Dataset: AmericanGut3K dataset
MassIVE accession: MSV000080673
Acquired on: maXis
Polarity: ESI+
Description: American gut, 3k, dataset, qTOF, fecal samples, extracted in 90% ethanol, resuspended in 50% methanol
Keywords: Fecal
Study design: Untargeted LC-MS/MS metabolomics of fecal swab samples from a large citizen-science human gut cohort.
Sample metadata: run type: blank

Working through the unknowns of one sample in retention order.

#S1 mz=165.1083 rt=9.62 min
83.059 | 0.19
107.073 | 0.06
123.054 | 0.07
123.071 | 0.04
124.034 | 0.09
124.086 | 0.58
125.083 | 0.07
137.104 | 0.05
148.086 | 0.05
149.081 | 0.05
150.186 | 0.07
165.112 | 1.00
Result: By mass alone: 83.059 C4H7N2+.

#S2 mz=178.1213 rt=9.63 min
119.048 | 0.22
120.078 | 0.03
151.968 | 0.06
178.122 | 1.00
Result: Composition C11H16NO+; not identified further. A better scan would help confirm this.

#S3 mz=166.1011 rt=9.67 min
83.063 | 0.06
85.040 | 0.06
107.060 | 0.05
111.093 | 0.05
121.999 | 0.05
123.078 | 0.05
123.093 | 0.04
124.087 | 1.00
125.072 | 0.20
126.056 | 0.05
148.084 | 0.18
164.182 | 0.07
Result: Unknown.

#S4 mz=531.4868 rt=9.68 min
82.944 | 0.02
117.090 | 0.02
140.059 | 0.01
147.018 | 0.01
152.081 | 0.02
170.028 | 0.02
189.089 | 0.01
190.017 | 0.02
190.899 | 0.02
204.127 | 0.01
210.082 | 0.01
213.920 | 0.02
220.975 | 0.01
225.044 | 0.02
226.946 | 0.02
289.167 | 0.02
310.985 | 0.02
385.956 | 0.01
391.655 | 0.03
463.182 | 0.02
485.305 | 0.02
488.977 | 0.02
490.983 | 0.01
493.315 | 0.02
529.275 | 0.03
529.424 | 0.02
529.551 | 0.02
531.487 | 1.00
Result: Tentative composition C32H64N2NaO2+. This ion alone may not settle the call.

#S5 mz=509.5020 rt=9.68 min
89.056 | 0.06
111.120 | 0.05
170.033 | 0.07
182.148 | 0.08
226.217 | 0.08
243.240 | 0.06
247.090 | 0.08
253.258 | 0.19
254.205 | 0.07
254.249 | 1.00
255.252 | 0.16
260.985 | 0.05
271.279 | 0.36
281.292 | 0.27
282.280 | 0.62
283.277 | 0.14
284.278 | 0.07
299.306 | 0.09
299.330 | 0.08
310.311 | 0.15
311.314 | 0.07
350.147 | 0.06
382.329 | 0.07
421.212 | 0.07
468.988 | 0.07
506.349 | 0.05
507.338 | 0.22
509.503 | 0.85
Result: Tentative composition C32H65N2O2+. A better scan would help confirm this.
Peak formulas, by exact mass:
m/z 226.217 C14H28NO+
m/z 254.249 C16H32NO+
m/z 282.280 C18H36NO+
m/z 299.306 C18H39N2O+
m/z 299.330 C20H43O+
m/z 310.311 C20H40NO+
m/z 509.503 C32H65N2O2+ (precursor)
Ranked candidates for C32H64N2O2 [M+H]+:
N-[2-(tetradecanoylamino)ethyl]hexadecanamide, CCCCCCCCCCCCCCCC(=O)NCCNC(=O)CCCCCCCCCCCCC (9%)
N-[4-(tetradecanoylamino)butyl]tetradecanamide, CCCCCCCCCCCCCC(=O)NCCCCNC(=O)CCCCCCCCCCCCC (3%)
other (88%)

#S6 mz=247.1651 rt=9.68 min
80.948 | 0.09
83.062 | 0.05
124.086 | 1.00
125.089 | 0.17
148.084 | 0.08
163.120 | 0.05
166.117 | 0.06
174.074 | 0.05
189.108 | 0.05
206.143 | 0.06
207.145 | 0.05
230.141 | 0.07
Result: Composition C12H19N6+; not identified further. A better scan would help confirm this.
Peak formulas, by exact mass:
m/z 124.086 C6H10N3+

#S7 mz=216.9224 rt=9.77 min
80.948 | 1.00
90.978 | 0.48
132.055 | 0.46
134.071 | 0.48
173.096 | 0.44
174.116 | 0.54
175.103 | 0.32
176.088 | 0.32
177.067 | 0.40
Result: Tentative composition C5H4Cl3O3+. A better scan would help confirm this.

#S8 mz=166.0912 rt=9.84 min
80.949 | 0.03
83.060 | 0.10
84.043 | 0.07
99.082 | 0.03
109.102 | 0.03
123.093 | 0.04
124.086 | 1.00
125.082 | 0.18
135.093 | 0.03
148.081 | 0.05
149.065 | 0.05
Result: Unknown.

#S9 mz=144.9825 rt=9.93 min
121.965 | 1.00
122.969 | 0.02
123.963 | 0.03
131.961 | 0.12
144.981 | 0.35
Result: Reads as inorganic or metal-containing ion.

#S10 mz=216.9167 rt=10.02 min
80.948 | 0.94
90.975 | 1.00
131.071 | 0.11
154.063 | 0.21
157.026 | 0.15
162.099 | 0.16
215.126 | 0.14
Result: Reads as inorganic or metal-containing ion. A better scan would help confirm this.

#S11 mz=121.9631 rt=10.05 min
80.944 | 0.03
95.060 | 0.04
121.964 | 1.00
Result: Reads as inorganic or metal-containing ion. A better scan would help confirm this.

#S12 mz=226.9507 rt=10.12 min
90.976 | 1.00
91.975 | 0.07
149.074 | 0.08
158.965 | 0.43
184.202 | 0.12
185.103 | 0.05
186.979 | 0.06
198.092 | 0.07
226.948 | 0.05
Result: Reads as salt cluster ion (C3H3O6Na4+).

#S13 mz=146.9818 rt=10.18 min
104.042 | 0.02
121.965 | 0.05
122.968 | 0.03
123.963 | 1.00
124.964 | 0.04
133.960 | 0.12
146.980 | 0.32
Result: Reads as inorganic or metal-containing ion.

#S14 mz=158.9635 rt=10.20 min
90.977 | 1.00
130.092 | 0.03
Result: Reads as salt cluster ion (C2H2O4Na3+). A better scan would help confirm this.

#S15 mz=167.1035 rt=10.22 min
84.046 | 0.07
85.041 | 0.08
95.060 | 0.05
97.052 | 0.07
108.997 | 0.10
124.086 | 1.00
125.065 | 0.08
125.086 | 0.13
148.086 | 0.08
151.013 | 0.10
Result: Not annotated.

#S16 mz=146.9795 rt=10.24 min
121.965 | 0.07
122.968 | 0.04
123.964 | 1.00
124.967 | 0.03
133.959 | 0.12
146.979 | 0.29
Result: Reads as inorganic or metal-containing ion.

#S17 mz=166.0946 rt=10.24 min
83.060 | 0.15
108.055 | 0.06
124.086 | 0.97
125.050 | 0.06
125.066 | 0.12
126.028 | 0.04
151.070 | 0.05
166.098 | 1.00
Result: Ion C8H12N3O+, likely [M+H]+ of C8H11N3O; structure open.
Peak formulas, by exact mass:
m/z 83.060 C4H7N2+
m/z 108.055 C5H6N3+
m/z 124.086 C6H10N3+
m/z 166.098 C8H12N3O+ (precursor)
Ranked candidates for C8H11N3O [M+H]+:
CC(=O)Nc1ccc(C)c(N)n1 (in silico) (8%)
CC(=O)Nc1cc(C)cc(N)n1 (in silico) (4%)
CC(=O)Nc1nc(N)ccc1C (in silico) (3%)
other (85%)

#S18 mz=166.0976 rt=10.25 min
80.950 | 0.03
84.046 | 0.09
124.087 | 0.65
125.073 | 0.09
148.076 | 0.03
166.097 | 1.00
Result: Ion C8H12N3O+, likely [M+H]+ of C8H11N3O; structure open. A better scan would help confirm this.
Peak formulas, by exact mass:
m/z 124.087 C6H10N3+
m/z 166.097 C8H12N3O+ (precursor)
Ranked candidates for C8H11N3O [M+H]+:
CC(=O)Nc1ccc(C)c(N)n1 (in silico) (7%)
CC(=O)Nc1cc(C)cc(N)n1 (in silico) (3%)
CC(=O)Nc1nc(N)ccc1C (in silico) (3%)
other (87%)

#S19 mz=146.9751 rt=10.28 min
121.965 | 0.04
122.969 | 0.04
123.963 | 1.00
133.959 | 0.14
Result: Reads as inorganic or metal-containing ion.
